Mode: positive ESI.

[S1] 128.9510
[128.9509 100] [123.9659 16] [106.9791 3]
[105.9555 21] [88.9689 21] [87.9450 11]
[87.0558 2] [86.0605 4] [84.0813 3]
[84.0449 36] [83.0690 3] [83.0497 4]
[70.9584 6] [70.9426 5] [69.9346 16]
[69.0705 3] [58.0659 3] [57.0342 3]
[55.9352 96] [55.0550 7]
Ion formula probably C2H3Cl2O2+. Some main peaks are unassigned, so the spectrum may be mixed. Retention 0.5 min.

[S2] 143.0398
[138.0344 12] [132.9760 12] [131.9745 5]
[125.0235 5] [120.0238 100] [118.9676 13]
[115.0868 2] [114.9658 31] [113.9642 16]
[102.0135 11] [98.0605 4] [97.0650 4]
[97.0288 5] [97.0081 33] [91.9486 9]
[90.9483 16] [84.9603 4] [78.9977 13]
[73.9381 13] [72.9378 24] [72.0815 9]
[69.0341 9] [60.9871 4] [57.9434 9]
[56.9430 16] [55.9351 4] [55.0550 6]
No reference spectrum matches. No confident formula. Low-mass fragments fit 69.0341 C4H5O+, 55.0550 C4H7+. Retention 0.5 min.

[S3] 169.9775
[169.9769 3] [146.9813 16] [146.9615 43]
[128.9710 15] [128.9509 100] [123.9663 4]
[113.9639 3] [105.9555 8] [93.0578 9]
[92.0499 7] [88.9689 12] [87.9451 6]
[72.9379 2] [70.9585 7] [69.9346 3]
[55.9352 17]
Likely inorganic or metal-containing ion. Estimated probability 0.80. Retention 0.5 min.

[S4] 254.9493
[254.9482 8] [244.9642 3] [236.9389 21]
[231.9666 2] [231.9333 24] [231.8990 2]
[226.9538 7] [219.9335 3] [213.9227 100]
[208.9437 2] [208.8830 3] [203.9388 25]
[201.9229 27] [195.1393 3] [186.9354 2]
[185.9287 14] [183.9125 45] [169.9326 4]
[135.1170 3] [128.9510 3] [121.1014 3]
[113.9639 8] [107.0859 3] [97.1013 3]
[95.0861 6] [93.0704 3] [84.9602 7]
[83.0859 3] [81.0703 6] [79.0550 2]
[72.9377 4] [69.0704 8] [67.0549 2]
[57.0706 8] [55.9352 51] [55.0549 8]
Probably not a sample metabolite as such: iron adduct ion, FeC7H6N3O2Cl+. Estimated probability 0.65. Retention 0.5 min.

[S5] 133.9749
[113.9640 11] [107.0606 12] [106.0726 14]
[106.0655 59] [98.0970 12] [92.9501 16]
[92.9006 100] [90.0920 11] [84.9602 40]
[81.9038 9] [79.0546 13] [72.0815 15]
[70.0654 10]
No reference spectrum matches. No confident formula. Retention 0.5 min.

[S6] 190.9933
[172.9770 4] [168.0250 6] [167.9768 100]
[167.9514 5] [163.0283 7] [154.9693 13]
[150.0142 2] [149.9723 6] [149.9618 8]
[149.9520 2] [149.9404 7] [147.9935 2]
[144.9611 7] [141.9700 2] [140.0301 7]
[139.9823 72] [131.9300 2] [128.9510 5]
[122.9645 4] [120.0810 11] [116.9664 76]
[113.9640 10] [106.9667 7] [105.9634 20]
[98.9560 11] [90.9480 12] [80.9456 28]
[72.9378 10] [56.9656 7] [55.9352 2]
Likely inorganic or metal-containing ion. Estimated probability 0.80. Retention 0.5 min.

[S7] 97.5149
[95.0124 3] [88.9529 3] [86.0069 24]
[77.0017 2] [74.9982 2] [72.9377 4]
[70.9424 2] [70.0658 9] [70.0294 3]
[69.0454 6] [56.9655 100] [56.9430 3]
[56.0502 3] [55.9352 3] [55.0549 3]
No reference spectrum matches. No confident formula. Retention 0.6 min.

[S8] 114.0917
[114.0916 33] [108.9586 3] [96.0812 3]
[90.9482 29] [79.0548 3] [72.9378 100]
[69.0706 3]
Ion formula probably C6H12NO+. Some main peaks are unassigned, so the spectrum may be mixed. Retention 0.6 min.

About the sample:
Acquired on: Q Exactive
Method: polar C18, positive mode, Q Exactive
Run type: blank
Data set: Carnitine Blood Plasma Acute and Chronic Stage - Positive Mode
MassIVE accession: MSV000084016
